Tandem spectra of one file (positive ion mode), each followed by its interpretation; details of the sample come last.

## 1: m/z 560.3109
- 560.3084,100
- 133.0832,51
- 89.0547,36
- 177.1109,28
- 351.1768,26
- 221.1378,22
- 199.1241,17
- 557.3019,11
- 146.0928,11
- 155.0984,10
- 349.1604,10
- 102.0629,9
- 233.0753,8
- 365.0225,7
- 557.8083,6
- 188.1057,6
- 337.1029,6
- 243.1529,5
Tentative composition C27H46NO11+. Another ion of the same compound would help confirm this. Elutes at 3.0 min.

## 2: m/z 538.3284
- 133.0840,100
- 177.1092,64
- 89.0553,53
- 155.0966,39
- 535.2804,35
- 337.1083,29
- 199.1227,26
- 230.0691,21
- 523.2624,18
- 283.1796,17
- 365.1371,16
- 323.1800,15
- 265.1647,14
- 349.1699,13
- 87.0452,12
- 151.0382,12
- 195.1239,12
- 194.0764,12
By mass alone: 87.0452 C4H7O2+. No formula scored well. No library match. Elutes at 3.0 min.

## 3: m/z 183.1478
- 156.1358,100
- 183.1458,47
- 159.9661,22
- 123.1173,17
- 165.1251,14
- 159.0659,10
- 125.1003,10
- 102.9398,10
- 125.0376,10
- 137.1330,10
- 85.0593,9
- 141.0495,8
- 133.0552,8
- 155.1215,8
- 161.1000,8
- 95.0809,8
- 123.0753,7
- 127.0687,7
The ion is C10H19N2O+. A better scan would help confirm this. Some main peaks are unassigned, so the spectrum may be mixed. Elutes at 3.0 min.

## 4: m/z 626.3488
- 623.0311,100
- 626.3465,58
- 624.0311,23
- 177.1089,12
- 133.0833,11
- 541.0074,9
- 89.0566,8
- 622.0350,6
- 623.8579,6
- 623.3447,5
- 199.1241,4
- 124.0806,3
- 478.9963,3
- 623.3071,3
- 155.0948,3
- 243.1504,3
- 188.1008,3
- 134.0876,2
Tentative composition C32H52NO11+. A better scan would help confirm this. Some main peaks are unassigned, so the spectrum may be mixed. Elutes at 3.0 min.

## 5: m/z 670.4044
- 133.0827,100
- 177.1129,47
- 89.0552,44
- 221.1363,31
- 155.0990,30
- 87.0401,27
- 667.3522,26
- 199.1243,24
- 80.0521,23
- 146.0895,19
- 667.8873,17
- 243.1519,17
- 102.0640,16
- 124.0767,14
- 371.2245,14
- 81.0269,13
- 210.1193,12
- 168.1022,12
By mass alone: 124.0767 C7H10NO+, 102.0640 C3H8N3O+. No formula scored well. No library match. Elutes at 3.1 min.

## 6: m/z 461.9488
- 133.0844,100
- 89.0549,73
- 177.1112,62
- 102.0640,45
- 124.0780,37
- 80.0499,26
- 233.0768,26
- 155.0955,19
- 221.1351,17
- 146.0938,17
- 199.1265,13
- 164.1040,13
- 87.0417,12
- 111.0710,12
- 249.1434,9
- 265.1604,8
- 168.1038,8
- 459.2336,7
By mass alone: 102.0640 C3H8N3O+, 80.0499 C5H6N+. No formula scored well. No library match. Elutes at 3.1 min.

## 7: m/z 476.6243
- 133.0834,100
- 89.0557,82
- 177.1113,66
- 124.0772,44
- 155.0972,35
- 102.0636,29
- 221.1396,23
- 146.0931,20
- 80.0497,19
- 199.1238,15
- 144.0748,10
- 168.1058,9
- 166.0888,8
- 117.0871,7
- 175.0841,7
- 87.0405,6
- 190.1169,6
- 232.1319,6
By mass alone: 144.0748 C5H10N3O2+, 80.0497 C5H6N+. No formula scored well. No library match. Elutes at 3.1 min.

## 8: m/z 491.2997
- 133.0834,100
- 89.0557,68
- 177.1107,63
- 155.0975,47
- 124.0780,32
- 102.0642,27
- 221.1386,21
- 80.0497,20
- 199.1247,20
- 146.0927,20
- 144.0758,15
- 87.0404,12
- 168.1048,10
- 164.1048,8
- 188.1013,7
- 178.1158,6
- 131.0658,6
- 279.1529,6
By mass alone: 102.0642 C3H8N3O+, 80.0497 C5H6N+. No formula scored well. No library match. Elutes at 3.1 min.

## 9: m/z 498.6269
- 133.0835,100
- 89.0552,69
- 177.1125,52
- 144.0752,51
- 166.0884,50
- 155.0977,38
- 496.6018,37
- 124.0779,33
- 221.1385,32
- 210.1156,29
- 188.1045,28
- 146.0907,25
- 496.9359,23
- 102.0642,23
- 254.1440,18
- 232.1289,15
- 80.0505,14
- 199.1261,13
By mass alone: 102.0642 C3H8N3O+, 80.0505 C5H6N+. No formula scored well. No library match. Elutes at 3.1 min.

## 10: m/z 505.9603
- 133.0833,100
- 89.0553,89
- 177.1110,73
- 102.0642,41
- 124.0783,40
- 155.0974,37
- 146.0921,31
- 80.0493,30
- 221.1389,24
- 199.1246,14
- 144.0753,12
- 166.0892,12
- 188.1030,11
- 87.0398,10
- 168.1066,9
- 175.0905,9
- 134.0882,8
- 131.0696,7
By mass alone: 102.0642 C3H8N3O+, 80.0493 C5H6N+. No formula scored well. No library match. Elutes at 3.1 min.

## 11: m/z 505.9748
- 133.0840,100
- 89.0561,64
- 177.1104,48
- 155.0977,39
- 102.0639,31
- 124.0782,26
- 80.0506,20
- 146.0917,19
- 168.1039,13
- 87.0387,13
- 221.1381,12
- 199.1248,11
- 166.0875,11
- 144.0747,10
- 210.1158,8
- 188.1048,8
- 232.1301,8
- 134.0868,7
By mass alone: 144.0747 C5H10N3O2+, 80.0506 C5H6N+. No formula scored well. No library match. Elutes at 3.1 min.

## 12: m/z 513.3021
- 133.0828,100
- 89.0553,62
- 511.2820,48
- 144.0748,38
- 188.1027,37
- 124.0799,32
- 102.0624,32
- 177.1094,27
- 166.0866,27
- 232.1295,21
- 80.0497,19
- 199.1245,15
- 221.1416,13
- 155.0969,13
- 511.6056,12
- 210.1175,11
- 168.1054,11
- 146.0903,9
By mass alone: 146.0903 C5H12N3O2+, 144.0748 C5H10N3O2+, 80.0497 C5H6N+. No formula scored well. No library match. Elutes at 3.1 min.

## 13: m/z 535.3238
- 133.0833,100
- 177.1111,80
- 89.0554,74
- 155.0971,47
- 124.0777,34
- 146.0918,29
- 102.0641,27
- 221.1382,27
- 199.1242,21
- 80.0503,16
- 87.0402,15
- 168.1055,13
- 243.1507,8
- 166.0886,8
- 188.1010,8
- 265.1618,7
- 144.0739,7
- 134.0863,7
By mass alone: 102.0641 C3H8N3O+, 80.0503 C5H6N+. No formula scored well. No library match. Elutes at 3.1 min.

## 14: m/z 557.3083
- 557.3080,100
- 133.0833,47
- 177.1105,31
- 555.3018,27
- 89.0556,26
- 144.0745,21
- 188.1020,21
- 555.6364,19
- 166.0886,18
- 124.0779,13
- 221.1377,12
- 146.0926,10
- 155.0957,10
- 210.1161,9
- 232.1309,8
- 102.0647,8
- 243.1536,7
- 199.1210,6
By mass alone: 144.0745 C5H10N3O2+. No formula scored well. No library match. Elutes at 3.1 min.

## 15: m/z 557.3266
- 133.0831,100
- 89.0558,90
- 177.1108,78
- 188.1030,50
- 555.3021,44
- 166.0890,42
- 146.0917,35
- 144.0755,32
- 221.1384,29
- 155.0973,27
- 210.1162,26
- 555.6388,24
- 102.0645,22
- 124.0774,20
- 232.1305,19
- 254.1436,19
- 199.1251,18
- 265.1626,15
The ion is C28H49N2O7S+. Another ion of the same compound would help confirm this. Elutes at 3.1 min.

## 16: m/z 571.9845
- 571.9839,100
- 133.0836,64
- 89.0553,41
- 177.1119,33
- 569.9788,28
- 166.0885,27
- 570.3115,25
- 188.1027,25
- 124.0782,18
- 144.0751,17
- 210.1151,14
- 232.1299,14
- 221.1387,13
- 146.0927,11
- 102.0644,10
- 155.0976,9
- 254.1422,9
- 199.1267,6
By mass alone: 102.0644 C3H8N3O+. No formula scored well. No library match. Elutes at 3.1 min.

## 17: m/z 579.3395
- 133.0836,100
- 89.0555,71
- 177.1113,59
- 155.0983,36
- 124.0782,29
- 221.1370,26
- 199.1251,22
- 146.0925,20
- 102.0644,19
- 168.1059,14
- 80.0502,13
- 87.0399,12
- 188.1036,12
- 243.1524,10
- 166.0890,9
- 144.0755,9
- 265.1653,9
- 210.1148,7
By mass alone: 102.0644 C3H8N3O+, 80.0502 C5H6N+. No formula scored well. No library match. Elutes at 3.2 min.

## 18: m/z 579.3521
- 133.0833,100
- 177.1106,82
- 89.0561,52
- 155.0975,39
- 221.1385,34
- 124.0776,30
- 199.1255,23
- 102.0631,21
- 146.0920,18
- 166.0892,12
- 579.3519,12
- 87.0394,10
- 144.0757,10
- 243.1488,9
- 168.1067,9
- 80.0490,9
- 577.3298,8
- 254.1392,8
Tentative composition C32H51O9+. Another ion of the same compound would help confirm this. Some main peaks are unassigned, so the spectrum may be mixed. Elutes at 3.2 min.

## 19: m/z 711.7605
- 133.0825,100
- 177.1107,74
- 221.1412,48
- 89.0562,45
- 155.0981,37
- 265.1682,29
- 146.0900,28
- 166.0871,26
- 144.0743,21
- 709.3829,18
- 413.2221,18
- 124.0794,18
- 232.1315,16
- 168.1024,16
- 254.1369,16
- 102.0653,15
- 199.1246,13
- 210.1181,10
By mass alone: 146.0900 C5H12N3O2+. No formula scored well. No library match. Elutes at 3.2 min.

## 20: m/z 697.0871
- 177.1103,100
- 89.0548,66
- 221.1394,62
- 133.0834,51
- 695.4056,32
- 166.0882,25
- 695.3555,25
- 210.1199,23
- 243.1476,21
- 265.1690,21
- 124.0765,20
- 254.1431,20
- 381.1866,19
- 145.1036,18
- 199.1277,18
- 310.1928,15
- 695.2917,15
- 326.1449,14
By mass alone: 124.0765 C7H10NO+. No formula scored well. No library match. Elutes at 3.2 min.

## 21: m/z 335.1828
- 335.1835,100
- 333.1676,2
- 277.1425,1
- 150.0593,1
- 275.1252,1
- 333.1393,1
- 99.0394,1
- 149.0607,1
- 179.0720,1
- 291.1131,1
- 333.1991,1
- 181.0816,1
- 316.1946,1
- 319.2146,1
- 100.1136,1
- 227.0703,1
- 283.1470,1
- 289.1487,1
Tentative composition C17H28NaO5+. Another ion of the same compound would help confirm this. Elutes at 3.3 min.

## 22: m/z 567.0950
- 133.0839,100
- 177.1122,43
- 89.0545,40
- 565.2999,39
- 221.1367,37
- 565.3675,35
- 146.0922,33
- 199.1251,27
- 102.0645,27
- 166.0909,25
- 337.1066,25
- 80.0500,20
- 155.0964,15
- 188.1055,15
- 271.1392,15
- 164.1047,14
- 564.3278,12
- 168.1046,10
By mass alone: 102.0645 C3H8N3O+, 80.0500 C5H6N+. No formula scored well. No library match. Elutes at 3.3 min.

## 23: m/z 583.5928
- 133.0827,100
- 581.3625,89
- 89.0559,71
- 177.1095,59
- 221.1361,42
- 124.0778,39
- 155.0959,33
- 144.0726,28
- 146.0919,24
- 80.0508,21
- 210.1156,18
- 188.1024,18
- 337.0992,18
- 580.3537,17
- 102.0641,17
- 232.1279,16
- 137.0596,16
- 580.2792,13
By mass alone: 102.0641 C3H8N3O+, 80.0508 C5H6N+. No formula scored well. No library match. Elutes at 3.3 min.

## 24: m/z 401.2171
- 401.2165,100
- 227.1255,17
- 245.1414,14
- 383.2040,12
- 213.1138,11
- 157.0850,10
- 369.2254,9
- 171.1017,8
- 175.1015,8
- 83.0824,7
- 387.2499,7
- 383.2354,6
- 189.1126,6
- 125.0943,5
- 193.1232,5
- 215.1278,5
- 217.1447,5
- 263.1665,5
Tentative composition C20H33O8+. Another ion of the same compound would help confirm this. Elutes at 3.3 min.

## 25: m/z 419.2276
- 401.2181,100 <C20H33O8+ (H2O lost)>
- 227.1280,47 <C12H19O4+>
- 213.1114,46 <C11H17O4+>
- 402.2202,27
- 231.1206,26 <C11H19O5+>
- 245.1402,23
- 383.2074,21 <C20H31O7+ (2 H2O lost)>
- 171.1010,12 <C9H15O3+>
- 157.0851,9 <C8H13O3+>
- 125.0915,7
- 189.1120,7 <C9H17O4+>
- 417.2246,6
- 228.1339,6
- 214.1151,6
- 384.2120,6
- 217.1453,5
- 417.1877,5
- 139.0733,4 <C8H11O2+>
Tentative composition C20H35O9+. Elutes at 3.4 min.

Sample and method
Organism: Homo sapiens
Instrument: maXis
Sample: material: skin; clinical group: healthy
Dataset: DrugMetabolism
Tags: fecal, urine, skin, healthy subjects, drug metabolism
